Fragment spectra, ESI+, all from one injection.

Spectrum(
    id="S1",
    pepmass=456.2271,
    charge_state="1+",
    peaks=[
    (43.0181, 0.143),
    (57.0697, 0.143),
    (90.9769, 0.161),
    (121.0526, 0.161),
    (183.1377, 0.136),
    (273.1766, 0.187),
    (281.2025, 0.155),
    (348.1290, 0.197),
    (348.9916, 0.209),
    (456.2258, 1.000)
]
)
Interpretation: Small ions: 57.0697 C4H9+, 43.0181 C2H3O+. No confident formula. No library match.

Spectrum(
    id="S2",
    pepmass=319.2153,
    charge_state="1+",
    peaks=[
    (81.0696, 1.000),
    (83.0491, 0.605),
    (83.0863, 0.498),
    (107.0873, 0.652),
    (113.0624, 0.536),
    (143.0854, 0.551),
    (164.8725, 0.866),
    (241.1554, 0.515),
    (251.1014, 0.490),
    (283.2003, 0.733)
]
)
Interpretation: Small ions: 143.0854 C11H11+, 83.0863 C6H11+, 81.0696 C6H9+. No confident formula. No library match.

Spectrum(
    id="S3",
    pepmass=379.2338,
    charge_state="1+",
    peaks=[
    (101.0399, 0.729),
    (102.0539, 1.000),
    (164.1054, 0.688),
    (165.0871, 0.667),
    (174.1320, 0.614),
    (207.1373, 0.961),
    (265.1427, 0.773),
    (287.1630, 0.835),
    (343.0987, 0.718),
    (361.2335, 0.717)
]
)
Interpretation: Small ions: 102.0539 C4H8NO2+. No confident formula. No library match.

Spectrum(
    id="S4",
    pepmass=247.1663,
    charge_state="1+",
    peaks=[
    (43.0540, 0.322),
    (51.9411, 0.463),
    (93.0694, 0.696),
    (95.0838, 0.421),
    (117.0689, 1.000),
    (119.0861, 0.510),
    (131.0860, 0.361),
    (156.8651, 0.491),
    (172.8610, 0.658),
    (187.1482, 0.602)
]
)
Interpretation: Small ions: 93.0694 C7H9+, 43.0540 C3H7+. No confident formula. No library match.

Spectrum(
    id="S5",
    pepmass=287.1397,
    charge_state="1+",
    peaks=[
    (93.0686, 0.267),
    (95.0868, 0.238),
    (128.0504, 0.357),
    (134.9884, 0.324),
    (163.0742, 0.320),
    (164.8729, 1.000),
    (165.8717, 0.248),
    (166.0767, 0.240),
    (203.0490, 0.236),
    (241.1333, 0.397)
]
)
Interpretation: Best ion formula, uncertain: C16H19N2O3+. Some main peaks are unassigned, so the spectrum may be mixed.

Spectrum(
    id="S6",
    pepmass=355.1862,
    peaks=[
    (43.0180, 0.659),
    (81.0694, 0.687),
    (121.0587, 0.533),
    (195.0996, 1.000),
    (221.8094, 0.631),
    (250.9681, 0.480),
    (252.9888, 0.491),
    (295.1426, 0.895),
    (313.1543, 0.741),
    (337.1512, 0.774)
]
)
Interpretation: Small ions: 81.0694 C6H9+, 43.0180 C2H3O+. No confident formula. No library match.

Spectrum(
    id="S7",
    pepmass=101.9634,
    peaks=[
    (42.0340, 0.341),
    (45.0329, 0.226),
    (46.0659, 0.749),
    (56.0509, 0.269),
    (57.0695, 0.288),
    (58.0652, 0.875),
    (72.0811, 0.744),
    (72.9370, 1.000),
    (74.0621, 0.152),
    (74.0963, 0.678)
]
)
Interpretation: No confident formula. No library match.

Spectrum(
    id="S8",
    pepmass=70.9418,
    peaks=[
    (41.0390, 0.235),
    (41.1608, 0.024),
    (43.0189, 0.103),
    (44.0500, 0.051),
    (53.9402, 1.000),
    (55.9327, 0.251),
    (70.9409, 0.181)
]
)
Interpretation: Reads as inorganic or metal-containing ion.

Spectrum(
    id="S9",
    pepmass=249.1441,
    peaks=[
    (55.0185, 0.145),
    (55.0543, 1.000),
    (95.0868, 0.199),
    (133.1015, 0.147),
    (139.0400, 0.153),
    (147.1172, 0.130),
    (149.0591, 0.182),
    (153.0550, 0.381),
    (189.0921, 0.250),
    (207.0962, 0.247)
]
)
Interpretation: Mass differences fit C3H6 to 207.0962. Small ions: 147.1172 C11H15+, 133.1015 C10H13+, 55.0543 C4H7+, 55.0185 C3H3O+. No confident formula. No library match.

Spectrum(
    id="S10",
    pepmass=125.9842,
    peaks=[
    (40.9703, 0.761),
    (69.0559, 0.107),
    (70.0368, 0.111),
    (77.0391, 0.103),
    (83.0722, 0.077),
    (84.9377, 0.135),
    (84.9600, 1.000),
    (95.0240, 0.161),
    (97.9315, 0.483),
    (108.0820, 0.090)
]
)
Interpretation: Reads as inorganic or metal-containing ion.

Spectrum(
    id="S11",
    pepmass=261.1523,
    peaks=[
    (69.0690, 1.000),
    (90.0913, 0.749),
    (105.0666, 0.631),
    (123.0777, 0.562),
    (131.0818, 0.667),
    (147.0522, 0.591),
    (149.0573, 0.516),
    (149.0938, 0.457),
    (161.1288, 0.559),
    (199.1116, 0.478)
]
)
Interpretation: The ion at 131.0818 would be the monomer if this is a proton-bound dimer. Small ions: 90.0913 C4H12NO+, 69.0690 C5H9+. No confident formula. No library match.

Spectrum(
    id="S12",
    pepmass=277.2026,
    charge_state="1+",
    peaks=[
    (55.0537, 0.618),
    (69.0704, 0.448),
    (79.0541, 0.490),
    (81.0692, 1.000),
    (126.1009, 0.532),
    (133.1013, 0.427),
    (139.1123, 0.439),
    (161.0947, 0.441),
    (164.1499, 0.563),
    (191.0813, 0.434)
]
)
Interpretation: Small ions: 69.0704 C5H9+, 55.0537 C4H7+. No confident formula. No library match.

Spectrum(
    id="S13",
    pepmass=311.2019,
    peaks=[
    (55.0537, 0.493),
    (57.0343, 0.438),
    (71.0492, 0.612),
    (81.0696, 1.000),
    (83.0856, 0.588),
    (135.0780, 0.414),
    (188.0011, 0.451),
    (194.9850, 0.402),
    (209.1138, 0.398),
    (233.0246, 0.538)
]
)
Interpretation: Best ion formula, uncertain: C21H27O2+.

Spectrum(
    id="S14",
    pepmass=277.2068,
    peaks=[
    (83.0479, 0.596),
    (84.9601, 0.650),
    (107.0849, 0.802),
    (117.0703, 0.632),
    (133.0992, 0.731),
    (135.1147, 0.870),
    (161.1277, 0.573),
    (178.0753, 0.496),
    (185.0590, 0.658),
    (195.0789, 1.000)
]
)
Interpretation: No confident formula. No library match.

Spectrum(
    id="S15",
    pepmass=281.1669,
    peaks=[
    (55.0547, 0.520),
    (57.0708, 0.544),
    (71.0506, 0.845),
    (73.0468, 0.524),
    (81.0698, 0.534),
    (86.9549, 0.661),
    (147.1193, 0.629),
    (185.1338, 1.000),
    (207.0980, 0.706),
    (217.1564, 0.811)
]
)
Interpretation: Small ions: 81.0698 C6H9+, 57.0708 C4H9+, 55.0547 C4H7+. No confident formula. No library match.

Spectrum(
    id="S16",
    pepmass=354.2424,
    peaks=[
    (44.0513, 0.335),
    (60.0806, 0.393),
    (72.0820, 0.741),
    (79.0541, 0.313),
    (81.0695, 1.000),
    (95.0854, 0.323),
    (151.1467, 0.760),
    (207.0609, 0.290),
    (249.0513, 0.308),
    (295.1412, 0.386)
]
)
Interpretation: Best ion formula, uncertain: C23H32NO2+.

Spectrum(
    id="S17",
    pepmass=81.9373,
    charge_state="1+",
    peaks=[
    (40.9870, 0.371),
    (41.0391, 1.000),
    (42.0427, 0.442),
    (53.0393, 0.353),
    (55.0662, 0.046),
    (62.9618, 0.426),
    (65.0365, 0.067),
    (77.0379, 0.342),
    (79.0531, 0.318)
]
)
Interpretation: No confident formula. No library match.

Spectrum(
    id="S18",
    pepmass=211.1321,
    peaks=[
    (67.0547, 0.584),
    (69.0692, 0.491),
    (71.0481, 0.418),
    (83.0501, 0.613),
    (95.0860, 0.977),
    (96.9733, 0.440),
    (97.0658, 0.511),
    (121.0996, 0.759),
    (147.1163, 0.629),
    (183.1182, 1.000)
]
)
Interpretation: Best ion formula, uncertain: C12H19O3+.

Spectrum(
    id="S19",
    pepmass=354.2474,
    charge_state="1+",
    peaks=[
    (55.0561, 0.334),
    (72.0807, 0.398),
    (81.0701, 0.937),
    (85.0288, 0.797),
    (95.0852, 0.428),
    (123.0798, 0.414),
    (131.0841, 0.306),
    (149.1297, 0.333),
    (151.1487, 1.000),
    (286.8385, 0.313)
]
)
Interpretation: Small ions: 151.1487 C11H19+, 95.0852 C7H11+, 85.0288 C4H5O2+, 81.0701 C6H9+, 72.0807 C4H10N+. Tentative formulas, best first: C16H36NO7+ (score 0.15, explains 54%). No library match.

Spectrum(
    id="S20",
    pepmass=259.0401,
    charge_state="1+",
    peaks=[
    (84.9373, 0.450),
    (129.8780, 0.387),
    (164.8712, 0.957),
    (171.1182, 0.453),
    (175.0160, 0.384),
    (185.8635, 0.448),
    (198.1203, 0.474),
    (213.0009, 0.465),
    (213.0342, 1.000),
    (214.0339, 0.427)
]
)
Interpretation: Mass differences fit CH2O2 to 213.0342. No confident formula. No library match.

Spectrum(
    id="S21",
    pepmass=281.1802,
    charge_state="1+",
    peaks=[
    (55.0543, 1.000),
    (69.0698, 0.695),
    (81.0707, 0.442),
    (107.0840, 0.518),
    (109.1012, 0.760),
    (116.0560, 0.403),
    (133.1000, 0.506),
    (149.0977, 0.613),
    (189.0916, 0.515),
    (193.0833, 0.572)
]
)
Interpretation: Small ions: 81.0707 C6H9+, 69.0698 C5H9+, 55.0543 C4H7+. No confident formula. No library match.

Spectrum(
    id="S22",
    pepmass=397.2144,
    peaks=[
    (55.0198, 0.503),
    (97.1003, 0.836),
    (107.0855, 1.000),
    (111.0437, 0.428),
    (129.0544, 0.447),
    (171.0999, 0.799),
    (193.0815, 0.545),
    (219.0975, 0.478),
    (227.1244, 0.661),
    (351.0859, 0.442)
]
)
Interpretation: Small ions: 107.0855 C8H11+, 97.1003 C7H13+. No confident formula. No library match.

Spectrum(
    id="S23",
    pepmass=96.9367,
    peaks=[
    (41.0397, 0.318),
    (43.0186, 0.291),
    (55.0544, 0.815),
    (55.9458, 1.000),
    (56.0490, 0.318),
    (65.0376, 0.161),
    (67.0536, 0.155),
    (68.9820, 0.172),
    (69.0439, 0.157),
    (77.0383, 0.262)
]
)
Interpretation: No confident formula. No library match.

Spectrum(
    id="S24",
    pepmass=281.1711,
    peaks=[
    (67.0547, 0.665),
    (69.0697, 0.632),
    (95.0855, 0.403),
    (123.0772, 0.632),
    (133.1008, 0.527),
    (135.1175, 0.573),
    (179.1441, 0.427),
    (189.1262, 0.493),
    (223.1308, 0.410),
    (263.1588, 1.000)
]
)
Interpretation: Mass differences fit H2O to 263.1588. Small ions: 95.0855 C7H11+, 69.0697 C5H9+, 67.0547 C5H7+. Tentative formulas, best first: C11H25N2O6+ (score 0.22, explains 55%). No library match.

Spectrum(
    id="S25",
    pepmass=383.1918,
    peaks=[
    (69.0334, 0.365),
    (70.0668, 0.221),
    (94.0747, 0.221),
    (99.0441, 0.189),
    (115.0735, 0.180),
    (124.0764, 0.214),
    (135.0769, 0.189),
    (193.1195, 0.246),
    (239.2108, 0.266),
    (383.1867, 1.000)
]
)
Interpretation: Small ions: 124.0764 C7H10NO+. No confident formula. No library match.

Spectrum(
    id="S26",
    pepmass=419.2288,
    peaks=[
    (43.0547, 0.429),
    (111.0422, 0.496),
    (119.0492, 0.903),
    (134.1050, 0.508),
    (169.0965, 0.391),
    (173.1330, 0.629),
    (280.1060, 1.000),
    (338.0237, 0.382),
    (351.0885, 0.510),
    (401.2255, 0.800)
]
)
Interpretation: Small ions: 173.1330 C13H17+, 43.0547 C3H7+. No confident formula. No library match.

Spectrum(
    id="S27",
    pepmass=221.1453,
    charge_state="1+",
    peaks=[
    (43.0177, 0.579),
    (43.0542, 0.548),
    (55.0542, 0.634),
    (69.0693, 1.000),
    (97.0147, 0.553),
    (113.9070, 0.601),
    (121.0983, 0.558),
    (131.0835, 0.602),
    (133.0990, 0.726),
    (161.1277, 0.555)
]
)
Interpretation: No confident formula. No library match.

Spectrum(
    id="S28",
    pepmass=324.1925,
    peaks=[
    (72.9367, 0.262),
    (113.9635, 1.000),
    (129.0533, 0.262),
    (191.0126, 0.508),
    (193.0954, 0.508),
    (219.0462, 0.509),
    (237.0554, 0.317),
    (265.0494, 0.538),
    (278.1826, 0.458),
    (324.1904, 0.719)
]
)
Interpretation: No confident formula. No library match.

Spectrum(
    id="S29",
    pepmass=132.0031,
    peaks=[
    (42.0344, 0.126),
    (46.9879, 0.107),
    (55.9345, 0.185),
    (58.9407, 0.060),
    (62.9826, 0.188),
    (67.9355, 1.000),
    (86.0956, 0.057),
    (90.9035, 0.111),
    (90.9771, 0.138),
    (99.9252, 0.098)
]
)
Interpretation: Reads as inorganic or metal-containing ion.

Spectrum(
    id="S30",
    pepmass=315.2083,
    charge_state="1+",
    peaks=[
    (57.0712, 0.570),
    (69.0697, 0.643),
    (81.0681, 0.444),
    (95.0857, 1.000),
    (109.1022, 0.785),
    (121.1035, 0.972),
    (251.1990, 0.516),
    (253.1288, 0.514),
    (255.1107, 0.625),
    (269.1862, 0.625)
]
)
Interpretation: Small ions: 109.1022 C8H13+, 95.0857 C7H11+, 69.0697 C5H9+. No confident formula. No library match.

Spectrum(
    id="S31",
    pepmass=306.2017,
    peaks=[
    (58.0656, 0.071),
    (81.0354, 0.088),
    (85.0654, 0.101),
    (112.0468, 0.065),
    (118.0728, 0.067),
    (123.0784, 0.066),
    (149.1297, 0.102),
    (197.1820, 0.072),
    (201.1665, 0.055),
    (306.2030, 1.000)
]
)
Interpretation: Small ions: 85.0654 C5H9O+, 58.0656 C3H8N+. No confident formula. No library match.

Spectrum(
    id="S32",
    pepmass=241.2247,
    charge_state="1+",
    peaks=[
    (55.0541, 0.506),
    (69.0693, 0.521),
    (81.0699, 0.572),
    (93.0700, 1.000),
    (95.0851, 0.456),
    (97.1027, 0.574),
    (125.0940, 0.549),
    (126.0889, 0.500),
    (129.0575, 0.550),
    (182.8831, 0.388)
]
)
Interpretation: No confident formula. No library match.

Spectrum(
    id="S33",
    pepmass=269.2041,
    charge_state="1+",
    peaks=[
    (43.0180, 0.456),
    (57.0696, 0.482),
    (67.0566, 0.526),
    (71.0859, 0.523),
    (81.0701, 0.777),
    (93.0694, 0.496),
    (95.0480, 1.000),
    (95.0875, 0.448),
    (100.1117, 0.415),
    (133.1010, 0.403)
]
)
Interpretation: Small ions: 100.1117 C6H14N+, 93.0694 C7H9+, 81.0701 C6H9+, 71.0859 C5H11+, 57.0696 C4H9+, 43.0180 C2H3O+. No confident formula. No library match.

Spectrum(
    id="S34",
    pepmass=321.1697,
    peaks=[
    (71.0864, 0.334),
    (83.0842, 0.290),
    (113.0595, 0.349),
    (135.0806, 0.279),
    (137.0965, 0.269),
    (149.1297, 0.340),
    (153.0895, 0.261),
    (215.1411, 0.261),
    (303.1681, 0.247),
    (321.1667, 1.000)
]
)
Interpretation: Best ion formula, uncertain: C18H25O5+.

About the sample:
Organism: Homo sapiens
Acquired on: 6545 Q-TOF LC/MS
Study: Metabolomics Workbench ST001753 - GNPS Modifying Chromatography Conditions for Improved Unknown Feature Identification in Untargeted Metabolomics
Tags: GNPS
Accession: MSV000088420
